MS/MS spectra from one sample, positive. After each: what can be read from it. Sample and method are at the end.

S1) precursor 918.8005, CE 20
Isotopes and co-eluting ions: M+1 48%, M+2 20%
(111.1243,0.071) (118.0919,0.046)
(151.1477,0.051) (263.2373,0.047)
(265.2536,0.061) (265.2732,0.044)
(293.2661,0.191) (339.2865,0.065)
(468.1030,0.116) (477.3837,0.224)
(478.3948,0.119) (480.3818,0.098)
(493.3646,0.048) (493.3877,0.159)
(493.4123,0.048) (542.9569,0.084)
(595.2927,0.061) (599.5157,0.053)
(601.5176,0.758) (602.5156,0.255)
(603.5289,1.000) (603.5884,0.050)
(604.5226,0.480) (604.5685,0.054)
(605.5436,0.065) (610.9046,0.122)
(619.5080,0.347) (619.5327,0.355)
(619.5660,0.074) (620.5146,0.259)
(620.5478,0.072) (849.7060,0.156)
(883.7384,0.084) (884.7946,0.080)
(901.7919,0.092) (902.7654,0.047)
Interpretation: Best ion formula, uncertain: C57H106NO7+. The selected precursor is its M+2 isotope peak. tR 8.1 min.

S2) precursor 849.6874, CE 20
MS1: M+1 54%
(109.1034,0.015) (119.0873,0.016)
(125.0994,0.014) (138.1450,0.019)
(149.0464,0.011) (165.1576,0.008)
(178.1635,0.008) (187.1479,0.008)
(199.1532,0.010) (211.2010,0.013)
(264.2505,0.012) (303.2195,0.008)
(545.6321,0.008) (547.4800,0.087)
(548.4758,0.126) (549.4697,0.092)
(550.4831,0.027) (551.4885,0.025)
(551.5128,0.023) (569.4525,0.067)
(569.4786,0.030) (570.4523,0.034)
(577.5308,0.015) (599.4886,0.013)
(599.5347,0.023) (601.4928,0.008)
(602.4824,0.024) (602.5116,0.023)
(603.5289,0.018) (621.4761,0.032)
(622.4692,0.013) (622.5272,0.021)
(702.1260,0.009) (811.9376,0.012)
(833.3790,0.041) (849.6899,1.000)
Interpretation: Best ion formula, uncertain: C53H94NaO6+. tR 8.1 min.

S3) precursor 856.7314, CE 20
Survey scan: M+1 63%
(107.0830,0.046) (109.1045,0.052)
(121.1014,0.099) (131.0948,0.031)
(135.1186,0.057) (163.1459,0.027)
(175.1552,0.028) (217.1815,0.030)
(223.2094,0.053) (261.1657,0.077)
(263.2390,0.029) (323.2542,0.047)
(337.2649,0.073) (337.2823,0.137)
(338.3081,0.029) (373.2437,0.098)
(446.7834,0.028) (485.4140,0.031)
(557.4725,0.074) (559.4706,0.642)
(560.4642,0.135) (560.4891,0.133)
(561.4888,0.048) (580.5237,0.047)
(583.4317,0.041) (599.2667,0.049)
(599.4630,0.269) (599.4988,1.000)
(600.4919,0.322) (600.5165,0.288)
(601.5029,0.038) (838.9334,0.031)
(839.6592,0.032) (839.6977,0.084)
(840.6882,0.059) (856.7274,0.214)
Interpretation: Main product ions: 600.5165 C35H70NO6+, 599.4988 C39H67O4+, 599.4630 C38H63O5+, 560.4891 C32H66NO6+, 560.4642 C35H62NO4+, 559.4706 C36H63O4+. Best ion formula, uncertain: C54H98NO6+. tR 8.1 min.

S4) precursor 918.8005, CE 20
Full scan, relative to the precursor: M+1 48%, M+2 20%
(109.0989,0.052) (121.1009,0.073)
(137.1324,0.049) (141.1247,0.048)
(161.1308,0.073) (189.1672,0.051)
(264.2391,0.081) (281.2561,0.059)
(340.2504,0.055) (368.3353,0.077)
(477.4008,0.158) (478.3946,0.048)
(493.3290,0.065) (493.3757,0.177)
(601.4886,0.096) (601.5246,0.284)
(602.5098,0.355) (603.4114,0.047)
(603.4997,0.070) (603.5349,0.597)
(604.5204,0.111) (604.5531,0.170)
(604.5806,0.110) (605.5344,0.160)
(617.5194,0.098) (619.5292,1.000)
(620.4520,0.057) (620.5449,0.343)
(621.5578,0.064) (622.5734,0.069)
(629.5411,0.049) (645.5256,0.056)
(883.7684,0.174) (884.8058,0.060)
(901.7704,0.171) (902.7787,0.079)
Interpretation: Precursor loses H2O + NH3 to 883.7684. Best ion formula, uncertain: C57H106NO7+. The selected precursor is its M+2 isotope peak. tR 8.1 min.

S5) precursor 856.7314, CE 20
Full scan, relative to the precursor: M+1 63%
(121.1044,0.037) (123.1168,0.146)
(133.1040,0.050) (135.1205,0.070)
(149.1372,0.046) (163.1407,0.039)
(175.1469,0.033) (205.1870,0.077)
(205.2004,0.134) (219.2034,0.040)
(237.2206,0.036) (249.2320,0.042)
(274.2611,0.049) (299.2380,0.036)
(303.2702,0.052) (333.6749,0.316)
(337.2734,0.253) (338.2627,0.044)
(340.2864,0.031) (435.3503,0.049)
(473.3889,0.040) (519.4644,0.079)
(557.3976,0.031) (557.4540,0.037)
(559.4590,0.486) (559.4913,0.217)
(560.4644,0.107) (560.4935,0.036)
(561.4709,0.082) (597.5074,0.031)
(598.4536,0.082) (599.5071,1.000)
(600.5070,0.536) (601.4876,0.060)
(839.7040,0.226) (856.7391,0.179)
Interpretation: Precursor loses NH3 to 839.7040. Peaks explained: 599.5071 C39H67O4+, 559.4913 C33H67O6+, 337.2734 C21H37O3+, 303.2702 C21H35O+, 123.1168 C9H15+. Best ion formula, uncertain: C54H98NO6+. Likely class: Glycerolipids. tR 8.1 min.

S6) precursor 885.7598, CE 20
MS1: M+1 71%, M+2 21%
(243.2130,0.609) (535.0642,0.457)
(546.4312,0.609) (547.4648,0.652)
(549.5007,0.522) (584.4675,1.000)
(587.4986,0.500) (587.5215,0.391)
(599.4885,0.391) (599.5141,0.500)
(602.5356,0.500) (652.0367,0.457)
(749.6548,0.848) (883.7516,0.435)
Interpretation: Best ion formula, uncertain: C55H101N2O6+. Another ion of the same compound would help confirm this. tR 8.1 min.

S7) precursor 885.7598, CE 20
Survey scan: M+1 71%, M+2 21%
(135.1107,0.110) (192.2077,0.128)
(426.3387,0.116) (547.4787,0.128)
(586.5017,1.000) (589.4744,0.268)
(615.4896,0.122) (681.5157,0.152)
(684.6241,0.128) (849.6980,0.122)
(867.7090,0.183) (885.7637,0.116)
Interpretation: Best ion formula, uncertain: C55H101N2O6+. Another ion of the same compound would help confirm this. tR 8.1 min.

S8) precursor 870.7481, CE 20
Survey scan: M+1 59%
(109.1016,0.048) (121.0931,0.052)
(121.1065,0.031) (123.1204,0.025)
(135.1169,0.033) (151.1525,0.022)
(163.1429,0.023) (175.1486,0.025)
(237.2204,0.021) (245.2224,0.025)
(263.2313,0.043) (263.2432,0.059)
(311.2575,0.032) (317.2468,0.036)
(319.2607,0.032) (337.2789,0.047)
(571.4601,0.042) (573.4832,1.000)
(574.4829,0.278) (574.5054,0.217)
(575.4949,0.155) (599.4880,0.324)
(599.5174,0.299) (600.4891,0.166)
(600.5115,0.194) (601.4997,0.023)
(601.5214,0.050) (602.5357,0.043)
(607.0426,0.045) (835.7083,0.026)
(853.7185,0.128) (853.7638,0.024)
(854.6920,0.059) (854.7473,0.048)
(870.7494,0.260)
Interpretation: Ion formula C55H100NO6+; adduct and structure open. This scan alone may not settle the call. tR 8.1 min.

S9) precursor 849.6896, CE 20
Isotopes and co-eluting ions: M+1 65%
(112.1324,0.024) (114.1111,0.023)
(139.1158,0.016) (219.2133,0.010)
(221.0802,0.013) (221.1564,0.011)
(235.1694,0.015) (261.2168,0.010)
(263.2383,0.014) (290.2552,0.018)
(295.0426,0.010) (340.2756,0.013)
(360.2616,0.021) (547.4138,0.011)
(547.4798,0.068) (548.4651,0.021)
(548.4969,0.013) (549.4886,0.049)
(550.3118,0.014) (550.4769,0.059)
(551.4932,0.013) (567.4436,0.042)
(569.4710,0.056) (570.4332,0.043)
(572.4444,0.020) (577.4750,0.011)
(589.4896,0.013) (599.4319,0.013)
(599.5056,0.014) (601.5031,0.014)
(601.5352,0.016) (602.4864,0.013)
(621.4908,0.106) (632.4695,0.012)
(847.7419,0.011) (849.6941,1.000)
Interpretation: Ion formula C53H94NaO6+; adduct and structure open. Another ion of the same compound would help confirm this. tR 8.1 min.

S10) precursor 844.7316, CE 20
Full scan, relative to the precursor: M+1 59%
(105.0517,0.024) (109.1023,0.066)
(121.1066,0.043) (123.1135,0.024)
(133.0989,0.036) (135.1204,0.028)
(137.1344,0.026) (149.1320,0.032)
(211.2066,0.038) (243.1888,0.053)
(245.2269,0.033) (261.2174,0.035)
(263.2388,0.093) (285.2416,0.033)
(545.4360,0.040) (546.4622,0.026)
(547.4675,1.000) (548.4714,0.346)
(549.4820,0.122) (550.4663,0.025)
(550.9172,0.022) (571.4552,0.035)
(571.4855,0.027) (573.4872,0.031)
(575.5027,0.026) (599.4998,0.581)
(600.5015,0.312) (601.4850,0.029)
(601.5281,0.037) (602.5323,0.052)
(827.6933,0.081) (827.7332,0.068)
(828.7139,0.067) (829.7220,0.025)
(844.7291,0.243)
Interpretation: Fragments: 600.5015 C38H66NO4+, 599.4998 C39H67O4+. Ion formula C53H98NO6+; adduct and structure open. tR 8.1 min.

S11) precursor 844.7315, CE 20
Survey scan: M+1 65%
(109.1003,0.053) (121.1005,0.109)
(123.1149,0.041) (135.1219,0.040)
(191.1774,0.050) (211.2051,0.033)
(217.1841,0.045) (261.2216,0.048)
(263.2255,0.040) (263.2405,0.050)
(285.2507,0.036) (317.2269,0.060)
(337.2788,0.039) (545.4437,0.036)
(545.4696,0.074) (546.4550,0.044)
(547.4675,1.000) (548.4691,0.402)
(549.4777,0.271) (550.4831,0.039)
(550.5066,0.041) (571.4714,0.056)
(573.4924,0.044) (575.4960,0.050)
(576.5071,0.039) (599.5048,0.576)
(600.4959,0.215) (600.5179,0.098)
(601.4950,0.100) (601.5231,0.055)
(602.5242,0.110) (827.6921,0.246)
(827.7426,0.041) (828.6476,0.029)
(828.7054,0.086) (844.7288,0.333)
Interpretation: Fragment formulas: 600.4959 C38H66NO4+, 599.5048 C39H67O4+, 121.1005 C9H13+. Ion formula C53H98NO6+; adduct and structure open. tR 8.1 min.

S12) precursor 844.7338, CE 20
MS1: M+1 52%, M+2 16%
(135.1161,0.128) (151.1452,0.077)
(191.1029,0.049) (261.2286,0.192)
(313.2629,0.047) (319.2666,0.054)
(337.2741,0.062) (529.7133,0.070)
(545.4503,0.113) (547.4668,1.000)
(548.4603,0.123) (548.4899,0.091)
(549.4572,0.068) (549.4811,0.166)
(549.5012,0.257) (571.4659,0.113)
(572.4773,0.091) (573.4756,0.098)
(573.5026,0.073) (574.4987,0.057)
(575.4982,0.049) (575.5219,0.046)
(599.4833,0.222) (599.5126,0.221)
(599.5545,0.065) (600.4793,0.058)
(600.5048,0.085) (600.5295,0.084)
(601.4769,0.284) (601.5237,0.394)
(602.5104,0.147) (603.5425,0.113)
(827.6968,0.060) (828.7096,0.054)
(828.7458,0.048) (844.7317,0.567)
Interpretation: Ion formula C53H98NO6+; adduct and structure open. This scan alone may not settle the call. tR 8.2 min.

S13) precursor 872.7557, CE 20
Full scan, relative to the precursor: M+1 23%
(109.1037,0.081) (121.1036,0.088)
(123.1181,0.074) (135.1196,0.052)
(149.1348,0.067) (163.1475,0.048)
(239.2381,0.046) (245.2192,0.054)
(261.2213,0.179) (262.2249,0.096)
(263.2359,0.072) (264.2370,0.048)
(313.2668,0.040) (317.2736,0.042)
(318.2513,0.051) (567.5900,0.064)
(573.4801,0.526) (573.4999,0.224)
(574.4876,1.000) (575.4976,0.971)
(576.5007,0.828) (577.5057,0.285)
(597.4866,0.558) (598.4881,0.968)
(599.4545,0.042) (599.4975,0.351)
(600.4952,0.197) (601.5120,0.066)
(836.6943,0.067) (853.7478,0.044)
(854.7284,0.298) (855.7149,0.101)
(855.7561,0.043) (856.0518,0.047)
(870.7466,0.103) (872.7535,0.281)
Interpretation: Best ion formula, uncertain: C55H100NO6+. The selected precursor is its M+2 isotope peak. tR 8.2 min.

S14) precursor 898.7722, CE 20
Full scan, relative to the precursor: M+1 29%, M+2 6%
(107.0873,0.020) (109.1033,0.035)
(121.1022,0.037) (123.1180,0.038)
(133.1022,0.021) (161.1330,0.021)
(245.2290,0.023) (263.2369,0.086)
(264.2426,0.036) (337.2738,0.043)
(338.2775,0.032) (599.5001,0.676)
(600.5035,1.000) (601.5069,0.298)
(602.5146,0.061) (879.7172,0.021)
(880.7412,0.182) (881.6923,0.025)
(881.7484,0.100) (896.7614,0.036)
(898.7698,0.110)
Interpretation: Precursor loses NH3 to 881.7484. Ion formula C57H102NO6+; adduct and structure open. The selected precursor is its M+2 isotope peak. tR 8.2 min.

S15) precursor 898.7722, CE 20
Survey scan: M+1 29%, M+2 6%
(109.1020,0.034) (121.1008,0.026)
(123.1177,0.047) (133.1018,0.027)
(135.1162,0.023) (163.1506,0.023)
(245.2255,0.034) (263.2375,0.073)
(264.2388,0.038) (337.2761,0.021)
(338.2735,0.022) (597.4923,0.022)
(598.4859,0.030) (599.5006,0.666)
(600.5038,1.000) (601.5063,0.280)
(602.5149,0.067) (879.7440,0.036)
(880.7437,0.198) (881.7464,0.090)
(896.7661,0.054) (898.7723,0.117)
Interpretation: Ion formula C57H102NO6+; adduct and structure open. The selected precursor is its M+2 isotope peak. tR 8.2 min.

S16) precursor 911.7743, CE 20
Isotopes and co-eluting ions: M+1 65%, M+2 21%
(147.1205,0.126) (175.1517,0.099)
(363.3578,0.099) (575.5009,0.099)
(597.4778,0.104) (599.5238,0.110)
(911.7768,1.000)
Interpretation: Best ion formula, uncertain: C57H103N2O6+. Another ion of the same compound would help confirm this. tR 8.2 min.

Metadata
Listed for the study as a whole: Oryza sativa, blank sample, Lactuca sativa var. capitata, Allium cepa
Instrument: Waters Xevo G2 Q-Tof
This injection: bio material: MAFF:JP205306; cultivar: Kasalath; biomaterial provider: NARO Genebank; organism: Oryza sativa; tissue: caryopsis
Dataset: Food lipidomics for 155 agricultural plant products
